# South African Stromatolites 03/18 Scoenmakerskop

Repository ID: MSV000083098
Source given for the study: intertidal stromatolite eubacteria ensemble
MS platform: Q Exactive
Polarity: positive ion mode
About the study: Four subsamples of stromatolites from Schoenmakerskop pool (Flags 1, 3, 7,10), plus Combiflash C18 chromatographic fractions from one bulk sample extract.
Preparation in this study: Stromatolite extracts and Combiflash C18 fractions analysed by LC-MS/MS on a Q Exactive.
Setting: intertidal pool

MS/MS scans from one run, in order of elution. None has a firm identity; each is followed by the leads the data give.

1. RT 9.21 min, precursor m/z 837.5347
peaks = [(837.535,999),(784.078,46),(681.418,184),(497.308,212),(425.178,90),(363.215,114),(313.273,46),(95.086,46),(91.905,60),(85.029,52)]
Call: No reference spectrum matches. No confident formula. Small ions: 95.086 C7H11+, 85.029 C4H5O2+.

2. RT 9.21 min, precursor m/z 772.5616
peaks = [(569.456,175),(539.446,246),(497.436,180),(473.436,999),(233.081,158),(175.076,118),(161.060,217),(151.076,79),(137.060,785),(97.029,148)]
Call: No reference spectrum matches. No confident formula. Small ions: 151.076 C9H11O2+, 97.029 C5H5O2+.

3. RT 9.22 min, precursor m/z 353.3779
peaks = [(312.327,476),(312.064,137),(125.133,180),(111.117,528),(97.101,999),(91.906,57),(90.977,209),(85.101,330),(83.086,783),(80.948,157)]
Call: Likely formula C24H48O ([M+H]+, ion C24H49O+). Likely class: Fatty Acyls. (p = 0.81).
Peak formulas, by exact mass: 125.133: C9H17+; 111.117: C8H15+; 97.101: C7H13+; 85.101: C6H13+; 83.086: C6H11+

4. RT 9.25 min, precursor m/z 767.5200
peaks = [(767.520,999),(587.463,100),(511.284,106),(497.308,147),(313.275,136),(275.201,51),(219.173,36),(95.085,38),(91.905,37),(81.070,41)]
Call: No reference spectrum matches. No confident formula. Small ions: 95.085 C7H11+, 81.070 C6H9+.

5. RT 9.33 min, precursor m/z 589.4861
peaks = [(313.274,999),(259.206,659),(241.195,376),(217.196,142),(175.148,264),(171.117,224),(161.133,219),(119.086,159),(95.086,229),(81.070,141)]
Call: Likely formula C37H64O5 ([M+H]+, ion C37H65O5+). Likely class: Glycerolipids. (p = 0.89).
Peak formulas, by exact mass: 313.274: C19H37O3+; 259.206: C18H27O+; 241.195: C18H25+; 217.196: C16H25+; 175.148: C13H19+; 171.117: C13H15+; 161.133: C12H17+; 119.086: C9H11+; 95.086: C7H11+; 81.070: C6H9+

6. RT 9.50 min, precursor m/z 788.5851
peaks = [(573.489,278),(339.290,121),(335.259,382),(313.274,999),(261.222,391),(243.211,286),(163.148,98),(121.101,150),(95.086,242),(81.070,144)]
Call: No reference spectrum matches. No confident formula. Small ions: 163.148 C12H19+, 121.101 C9H13+, 95.086 C7H11+, 81.070 C6H9+.

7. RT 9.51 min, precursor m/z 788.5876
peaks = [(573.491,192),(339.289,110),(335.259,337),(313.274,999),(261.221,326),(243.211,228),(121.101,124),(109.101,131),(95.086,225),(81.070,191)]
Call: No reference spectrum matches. No confident formula. Small ions: 121.101 C9H13+, 109.101 C8H13+, 95.086 C7H11+, 81.070 C6H9+.

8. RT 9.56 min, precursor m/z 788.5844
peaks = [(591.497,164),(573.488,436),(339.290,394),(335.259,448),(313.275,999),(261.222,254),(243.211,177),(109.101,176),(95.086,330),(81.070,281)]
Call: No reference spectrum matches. No confident formula. Small ions: 109.101 C8H13+, 95.086 C7H11+, 81.070 C6H9+.

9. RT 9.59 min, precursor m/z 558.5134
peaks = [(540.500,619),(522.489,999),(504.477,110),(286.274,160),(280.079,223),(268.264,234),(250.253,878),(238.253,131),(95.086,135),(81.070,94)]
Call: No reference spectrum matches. No confident formula. Small ions: 95.086 C7H11+, 81.070 C6H9+.

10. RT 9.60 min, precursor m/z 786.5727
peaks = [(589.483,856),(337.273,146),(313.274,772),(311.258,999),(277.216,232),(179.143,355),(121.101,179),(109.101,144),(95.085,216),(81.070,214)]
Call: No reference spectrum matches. No confident formula. Small ions: 121.101 C9H13+, 109.101 C8H13+, 95.085 C7H11+, 81.070 C6H9+.

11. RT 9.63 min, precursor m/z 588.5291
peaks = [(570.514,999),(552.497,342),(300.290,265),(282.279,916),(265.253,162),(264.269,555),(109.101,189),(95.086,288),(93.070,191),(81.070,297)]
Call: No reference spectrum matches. No confident formula. Small ions: 109.101 C8H13+, 95.086 C7H11+, 93.070 C7H9+, 81.070 C6H9+.

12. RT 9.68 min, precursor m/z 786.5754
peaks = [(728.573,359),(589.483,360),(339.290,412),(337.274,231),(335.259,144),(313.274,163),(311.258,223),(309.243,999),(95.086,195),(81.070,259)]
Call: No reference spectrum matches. No confident formula. Small ions: 95.086 C7H11+, 81.070 C6H9+.

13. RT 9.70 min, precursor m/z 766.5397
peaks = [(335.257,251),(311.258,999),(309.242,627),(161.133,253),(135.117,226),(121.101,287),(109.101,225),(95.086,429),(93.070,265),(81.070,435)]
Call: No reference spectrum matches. No confident formula. Small ions: 161.133 C12H17+, 135.117 C10H15+, 121.101 C9H13+, 109.101 C8H13+, 95.086 C7H11+, 93.070 C7H9+, 81.070 C6H9+.

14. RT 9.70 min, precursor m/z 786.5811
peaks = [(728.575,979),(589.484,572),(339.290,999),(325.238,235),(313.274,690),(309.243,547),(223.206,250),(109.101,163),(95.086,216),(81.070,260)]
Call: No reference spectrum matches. No confident formula. Small ions: 109.101 C8H13+, 95.086 C7H11+, 81.070 C6H9+.

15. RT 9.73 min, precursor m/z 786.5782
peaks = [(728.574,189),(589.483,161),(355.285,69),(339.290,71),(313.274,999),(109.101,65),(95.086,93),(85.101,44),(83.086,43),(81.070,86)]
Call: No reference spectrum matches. No confident formula. Small ions: 109.101 C8H13+, 95.086 C7H11+, 81.070 C6H9+.

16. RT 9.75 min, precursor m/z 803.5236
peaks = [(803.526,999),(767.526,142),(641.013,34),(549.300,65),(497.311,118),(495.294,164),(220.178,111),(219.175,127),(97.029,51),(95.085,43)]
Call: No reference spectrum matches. No confident formula. Small ions: 97.029 C5H5O2+, 95.085 C7H11+.

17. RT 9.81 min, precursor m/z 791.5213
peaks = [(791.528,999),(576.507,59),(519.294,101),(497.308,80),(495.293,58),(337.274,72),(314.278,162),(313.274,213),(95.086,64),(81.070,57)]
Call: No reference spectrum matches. No confident formula. Small ions: 95.086 C7H11+, 81.070 C6H9+.

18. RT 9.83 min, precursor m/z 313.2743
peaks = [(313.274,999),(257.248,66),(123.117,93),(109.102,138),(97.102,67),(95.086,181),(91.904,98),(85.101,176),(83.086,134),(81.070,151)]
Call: Probably MG 16:0, C19H38O4, as [M+H-H2O]+. (p = 0.80).
Peak formulas, by exact mass: 313.274: C19H37O3+ (precursor); 257.248: C16H33O2+ (loss of C3H4O); 123.117: C9H15+ (loss of C10H22O3); 109.102: C8H13+; 97.102: C7H13+; 95.086: C7H11+; 85.101: C6H13+; 83.086: C6H11+; 81.070: C6H9+

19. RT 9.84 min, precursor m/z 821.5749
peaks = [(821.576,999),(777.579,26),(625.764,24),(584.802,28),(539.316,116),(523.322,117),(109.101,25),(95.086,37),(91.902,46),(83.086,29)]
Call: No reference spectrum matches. No confident formula. Small ions: 109.101 C8H13+, 95.086 C7H11+, 83.086 C6H11+.

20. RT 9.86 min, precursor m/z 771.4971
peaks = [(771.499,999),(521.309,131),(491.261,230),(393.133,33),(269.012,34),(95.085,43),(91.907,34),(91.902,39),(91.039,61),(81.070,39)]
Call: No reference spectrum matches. No confident formula. Small ions: 95.085 C7H11+, 91.039 C3H7O3+, 81.070 C6H9+.

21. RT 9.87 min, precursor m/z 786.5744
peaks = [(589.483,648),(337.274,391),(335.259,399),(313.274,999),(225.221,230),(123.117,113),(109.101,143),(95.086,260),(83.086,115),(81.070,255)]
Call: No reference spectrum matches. No confident formula. Small ions: 123.117 C9H15+, 109.101 C8H13+, 95.086 C7H11+, 83.086 C6H11+, 81.070 C6H9+.

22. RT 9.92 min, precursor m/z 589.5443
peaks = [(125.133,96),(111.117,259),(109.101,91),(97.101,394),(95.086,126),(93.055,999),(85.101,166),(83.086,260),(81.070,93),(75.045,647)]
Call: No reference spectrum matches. No confident formula. Small ions: 125.133 C9H17+, 111.117 C8H15+, 109.101 C8H13+, 97.101 C7H13+, 95.086 C7H11+, 93.055 C3H9O3+, 85.101 C6H13+, 83.086 C6H11+, 81.070 C6H9+, 75.045 C3H7O2+.

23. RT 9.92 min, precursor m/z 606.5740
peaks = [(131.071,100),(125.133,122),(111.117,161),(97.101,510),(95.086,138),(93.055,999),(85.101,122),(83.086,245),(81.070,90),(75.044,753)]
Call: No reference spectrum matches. No confident formula. Small ions: 131.071 C6H11O3+, 125.133 C9H17+, 111.117 C8H15+, 97.101 C7H13+, 95.086 C7H11+, 93.055 C3H9O3+, 85.101 C6H13+, 83.086 C6H11+, 81.070 C6H9+, 75.044 C3H7O2+.

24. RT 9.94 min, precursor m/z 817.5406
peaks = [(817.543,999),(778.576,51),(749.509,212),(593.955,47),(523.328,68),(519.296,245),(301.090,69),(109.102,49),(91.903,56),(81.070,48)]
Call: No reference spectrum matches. No confident formula. Small ions: 109.102 C8H13+, 81.070 C6H9+.

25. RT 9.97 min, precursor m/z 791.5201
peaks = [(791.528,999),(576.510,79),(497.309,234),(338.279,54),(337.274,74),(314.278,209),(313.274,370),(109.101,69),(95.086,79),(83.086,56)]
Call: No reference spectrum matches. No confident formula. Small ions: 109.101 C8H13+, 95.086 C7H11+, 83.086 C6H11+.

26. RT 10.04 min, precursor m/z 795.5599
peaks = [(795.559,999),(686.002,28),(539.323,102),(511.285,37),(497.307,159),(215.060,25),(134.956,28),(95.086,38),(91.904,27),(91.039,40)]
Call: Composition C43H80NaO11+; not identified further. This scan alone may not settle the call.

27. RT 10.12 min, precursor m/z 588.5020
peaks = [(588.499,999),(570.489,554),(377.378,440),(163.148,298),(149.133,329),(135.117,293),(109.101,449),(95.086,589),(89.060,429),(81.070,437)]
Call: Likely formula C37H65NO4 ([M+H]+, ion C37H66NO4+). Likely class: Prenol lipids. (p = 0.85).
Peak formulas, by exact mass: 588.499: C37H66NO4+ (precursor); 570.489: C37H64NO3+ (loss of H2O); 377.378: C26H49O+; 163.148: C12H19+; 149.133: C11H17+; 135.117: C10H15+; 109.101: C8H13+; 95.086: C7H11+; 81.070: C6H9+
Ranked candidates for C37H65NO4 [M+H]+: CC(=O)NCC(O)C(O)C(O)CCC(C)C1CCC2(C)C1CCC1(C)C2CCC2C3(C)CCCC(C)(C)C3CCC21C (in silico), p=15%; CC(=O)OC(CN)C(O)C(O)CCC(C)C1CCC2(C)C1CCC1(C)C2CCC2C3(C)CCCC(C)(C)C3CCC21C, p=7%; not listed, p=78%

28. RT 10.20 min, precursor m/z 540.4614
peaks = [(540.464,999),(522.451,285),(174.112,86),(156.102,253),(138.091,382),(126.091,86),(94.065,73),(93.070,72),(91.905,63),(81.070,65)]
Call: Probably Cer 32:2;O4, C32H61NO5, as [M+H]+. (p = 0.84).
Peak formulas, by exact mass: 540.464: C32H62NO5+ (precursor); 522.451: C32H60NO4+ (loss of H2O); 174.112: C8H16NO3+; 156.102: C8H14NO2+; 138.091: C8H12NO+; 126.091: C7H12NO+; 94.065: C6H8N+; 93.070: C7H9+; 81.070: C6H9+

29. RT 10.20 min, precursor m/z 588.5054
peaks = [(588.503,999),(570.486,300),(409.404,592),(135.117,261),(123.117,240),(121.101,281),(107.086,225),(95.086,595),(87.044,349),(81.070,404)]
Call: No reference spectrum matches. No confident formula. Small ions: 135.117 C10H15+, 123.117 C9H15+, 121.101 C9H13+, 107.086 C8H11+, 95.086 C7H11+, 87.044 C4H7O2+, 81.070 C6H9+.

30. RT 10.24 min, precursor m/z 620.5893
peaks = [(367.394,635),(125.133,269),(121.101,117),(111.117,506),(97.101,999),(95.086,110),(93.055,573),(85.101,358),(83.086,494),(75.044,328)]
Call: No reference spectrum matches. No confident formula. Small ions: 125.133 C9H17+, 121.101 C9H13+, 111.117 C8H15+, 97.101 C7H13+, 95.086 C7H11+, 93.055 C3H9O3+, 85.101 C6H13+, 83.086 C6H11+, 75.044 C3H7O2+.

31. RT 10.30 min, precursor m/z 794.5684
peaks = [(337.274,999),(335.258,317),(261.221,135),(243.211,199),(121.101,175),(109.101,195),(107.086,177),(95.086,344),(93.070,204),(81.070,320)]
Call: Tentative composition C45H81NO8P+. (p = 0.86).
Peak formulas, by exact mass: 337.274: C21H37O3+; 335.258: C21H35O3+; 261.221: C18H29O+; 243.211: C18H27+; 121.101: C9H13+; 109.101: C8H13+; 107.086: C8H11+; 95.086: C7H11+; 93.070: C7H9+; 81.070: C6H9+

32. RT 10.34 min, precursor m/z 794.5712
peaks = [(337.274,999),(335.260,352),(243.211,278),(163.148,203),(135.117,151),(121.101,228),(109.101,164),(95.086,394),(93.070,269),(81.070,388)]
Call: Tentative composition C45H81NO8P+. (p = 0.86).
Peak formulas, by exact mass: 337.274: C21H37O3+; 335.260: C21H35O3+; 243.211: C18H27+; 163.148: C12H19+; 135.117: C10H15+; 121.101: C9H13+; 109.101: C8H13+; 95.086: C7H11+; 93.070: C7H9+; 81.070: C6H9+

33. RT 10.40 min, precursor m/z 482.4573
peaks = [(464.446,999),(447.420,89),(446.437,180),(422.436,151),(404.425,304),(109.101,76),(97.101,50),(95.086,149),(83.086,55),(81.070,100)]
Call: A weak lead: Cer 30:1;O2, C30H59NO3, [M+H]+. (p = 0.61).
Peak formulas, by exact mass: 464.446: C30H58NO2+ (loss of H2O); 447.420: C30H55O2+ (loss of H2O + NH3); 446.437: C30H56NO+ (loss of 2 H2O); 422.436: C28H56NO+ (loss of C2H4O2); 404.425: C28H54N+ (loss of C2H6O3); 109.101: C8H13+; 97.101: C7H13+; 95.086: C7H11+; 83.086: C6H11+; 81.070: C6H9+

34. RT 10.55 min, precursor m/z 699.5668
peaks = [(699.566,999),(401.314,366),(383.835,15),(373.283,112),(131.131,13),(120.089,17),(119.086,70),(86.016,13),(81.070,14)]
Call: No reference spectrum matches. Formula candidates: C43H75N2O5+ 0.09. Small ions: 119.086 C9H11+.
